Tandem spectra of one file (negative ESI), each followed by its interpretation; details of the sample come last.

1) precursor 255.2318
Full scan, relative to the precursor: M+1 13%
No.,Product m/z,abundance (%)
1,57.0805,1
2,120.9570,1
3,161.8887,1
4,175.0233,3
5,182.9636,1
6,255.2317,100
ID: Tentative composition C16H31O2-. Eluted at 10.8 min. Collision energy 35.

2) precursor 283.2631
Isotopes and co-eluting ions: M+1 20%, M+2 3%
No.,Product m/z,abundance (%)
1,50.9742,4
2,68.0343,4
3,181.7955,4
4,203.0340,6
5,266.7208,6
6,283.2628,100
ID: Composition C18H35O2-; not identified further. Eluted at 11.5 min. Collision energy 40.

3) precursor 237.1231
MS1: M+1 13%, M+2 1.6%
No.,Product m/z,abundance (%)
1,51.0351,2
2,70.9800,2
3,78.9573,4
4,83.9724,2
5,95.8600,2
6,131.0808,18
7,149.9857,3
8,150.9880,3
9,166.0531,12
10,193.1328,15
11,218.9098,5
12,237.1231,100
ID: Tentative composition C12H17N2O3-. This scan alone may not settle the call. Eluted at 11.0 min. Collision energy 35.

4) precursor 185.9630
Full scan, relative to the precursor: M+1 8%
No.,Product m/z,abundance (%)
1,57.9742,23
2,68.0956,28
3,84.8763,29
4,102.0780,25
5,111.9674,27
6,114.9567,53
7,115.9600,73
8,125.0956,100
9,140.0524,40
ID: Likely inorganic or metal-containing ion. This scan alone may not settle the call. Eluted at 11.4 min. Collision energy 35.

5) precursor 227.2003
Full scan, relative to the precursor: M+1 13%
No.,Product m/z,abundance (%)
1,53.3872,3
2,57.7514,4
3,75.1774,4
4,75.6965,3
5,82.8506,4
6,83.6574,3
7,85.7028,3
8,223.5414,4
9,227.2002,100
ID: Tentative composition C14H27O2-. This scan alone may not settle the call. Eluted at 11.7 min. Collision energy 35.

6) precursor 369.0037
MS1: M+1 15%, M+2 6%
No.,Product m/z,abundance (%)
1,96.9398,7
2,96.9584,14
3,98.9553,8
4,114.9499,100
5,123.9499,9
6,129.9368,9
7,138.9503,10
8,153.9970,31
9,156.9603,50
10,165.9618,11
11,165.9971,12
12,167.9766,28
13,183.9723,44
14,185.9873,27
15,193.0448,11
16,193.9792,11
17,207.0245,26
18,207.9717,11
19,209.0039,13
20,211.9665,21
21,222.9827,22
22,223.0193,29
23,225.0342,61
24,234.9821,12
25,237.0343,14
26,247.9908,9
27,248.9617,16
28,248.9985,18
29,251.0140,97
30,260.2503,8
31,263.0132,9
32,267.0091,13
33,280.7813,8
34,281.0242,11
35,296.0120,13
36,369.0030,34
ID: Likely inorganic or metal-containing ion. Eluted at 10.5 min. Collision energy 35.

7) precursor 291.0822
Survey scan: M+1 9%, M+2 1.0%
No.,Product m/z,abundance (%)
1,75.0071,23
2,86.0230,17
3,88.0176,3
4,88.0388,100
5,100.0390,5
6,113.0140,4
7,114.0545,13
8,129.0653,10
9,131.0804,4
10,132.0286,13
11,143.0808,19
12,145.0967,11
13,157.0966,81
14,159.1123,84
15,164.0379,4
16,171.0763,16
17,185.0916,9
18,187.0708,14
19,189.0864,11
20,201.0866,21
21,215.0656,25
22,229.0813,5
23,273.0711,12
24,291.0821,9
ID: Best structure, with high confidence: EDTA, O=C(O)CN(CCN(CC(=O)O)CC(=O)O)CC(=O)O (C10H16N2O8, [M-H]-). Eluted at 10.9 min. Collision energy 40.

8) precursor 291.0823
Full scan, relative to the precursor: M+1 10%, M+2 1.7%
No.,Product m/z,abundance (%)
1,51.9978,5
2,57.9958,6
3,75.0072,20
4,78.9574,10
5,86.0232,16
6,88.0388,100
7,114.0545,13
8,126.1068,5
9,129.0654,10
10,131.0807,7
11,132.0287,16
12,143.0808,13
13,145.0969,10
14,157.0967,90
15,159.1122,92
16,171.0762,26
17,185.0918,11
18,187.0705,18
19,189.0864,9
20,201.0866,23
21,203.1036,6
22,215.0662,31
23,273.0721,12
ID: Best structure, with high confidence: EDTA, O=C(O)CN(CCN(CC(=O)O)CC(=O)O)CC(=O)O (C10H16N2O8, [M-H]-). Eluted at 11.3 min. Collision energy 40.

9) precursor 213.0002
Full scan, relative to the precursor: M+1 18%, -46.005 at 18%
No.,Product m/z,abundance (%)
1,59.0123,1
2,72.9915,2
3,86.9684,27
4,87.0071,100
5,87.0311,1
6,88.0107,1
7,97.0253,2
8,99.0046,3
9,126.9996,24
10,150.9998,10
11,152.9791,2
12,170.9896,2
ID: Composition C6H6NaO7-; not identified further. This ion alone may not settle the call. Eluted at 10.9 min. Collision energy 35.

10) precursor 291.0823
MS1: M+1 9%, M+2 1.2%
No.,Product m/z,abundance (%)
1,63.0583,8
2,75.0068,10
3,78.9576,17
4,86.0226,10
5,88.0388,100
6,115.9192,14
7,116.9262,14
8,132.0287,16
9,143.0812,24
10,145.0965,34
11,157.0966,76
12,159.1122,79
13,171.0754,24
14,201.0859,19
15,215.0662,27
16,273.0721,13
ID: Composition C10H15N2O8-; not identified further. Eluted at 11.7 min. Collision energy 40.

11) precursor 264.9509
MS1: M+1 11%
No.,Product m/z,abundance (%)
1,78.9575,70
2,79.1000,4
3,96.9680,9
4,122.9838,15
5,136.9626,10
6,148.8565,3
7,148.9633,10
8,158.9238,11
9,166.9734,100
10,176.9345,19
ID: Tentatively 2,3-Bisphosphoglyceric acid, O=C(O)C(COP(=O)(O)O)OP(=O)(O)O (C3H8O10P2, [M-H]-). Eluted at 10.7 min. Collision energy 40.

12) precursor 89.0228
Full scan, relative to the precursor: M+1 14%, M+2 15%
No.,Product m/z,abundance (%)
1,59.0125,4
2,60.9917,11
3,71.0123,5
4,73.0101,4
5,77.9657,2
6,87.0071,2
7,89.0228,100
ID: Precursor loses H2O to 71.0123, C2H4 to 60.9917, CH2O to 59.0125. Eluted at 10.5 min. Collision energy 35.

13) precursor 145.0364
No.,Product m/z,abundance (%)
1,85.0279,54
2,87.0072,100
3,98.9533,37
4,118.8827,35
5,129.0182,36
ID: Tentative composition C3H5N4O3-. Eluted at 10.5 min. Collision energy 35.
Candidates for C3H6N4O3 [M-H]-, with the chance of each: Triuret, NC(=O)NC(=O)NC(N)=O (31%); not listed (69%)
Peak formulas, by exact mass: 129.0182 C3H3N3O3-•

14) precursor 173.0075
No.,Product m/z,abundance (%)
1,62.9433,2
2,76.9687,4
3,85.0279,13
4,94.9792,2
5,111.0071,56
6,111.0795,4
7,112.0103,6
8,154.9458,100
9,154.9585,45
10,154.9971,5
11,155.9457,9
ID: Composition C6H5O6-; not identified further. This scan alone may not settle the call. Some main peaks are unassigned, so the spectrum may be mixed. The spectrum may be mixed. Eluted at 11.3 min. Collision energy 35.

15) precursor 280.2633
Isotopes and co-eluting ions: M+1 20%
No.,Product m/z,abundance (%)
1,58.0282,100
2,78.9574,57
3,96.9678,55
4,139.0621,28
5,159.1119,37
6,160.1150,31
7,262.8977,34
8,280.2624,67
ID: Tentative composition C18H34NO-. This scan alone may not settle the call. Some main peaks are unassigned, so the spectrum may be mixed. Eluted at 11.4 min. Collision energy 40.

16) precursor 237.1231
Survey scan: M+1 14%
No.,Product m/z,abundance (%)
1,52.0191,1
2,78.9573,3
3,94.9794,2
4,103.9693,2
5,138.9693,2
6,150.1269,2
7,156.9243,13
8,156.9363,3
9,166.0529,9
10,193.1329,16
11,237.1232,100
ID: Tentative composition C12H17N2O3-. The call may need more than this one scan. Eluted at 10.5 min. Collision energy 35.

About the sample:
Sample origin: Mus musculus
Mass spectrometer: Thermo Q Exactive Orbitrap
Preparation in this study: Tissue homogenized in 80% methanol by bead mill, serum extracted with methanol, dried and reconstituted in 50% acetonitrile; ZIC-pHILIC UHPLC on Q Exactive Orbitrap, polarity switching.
Run details: health: diabetic pregnancy (hyperglycemic); time: embryonic day 12; genotype: Akita diabetic dam; treatment: 13C-glucose infusion of dam for 3 hours; material: maternal serum
Dataset: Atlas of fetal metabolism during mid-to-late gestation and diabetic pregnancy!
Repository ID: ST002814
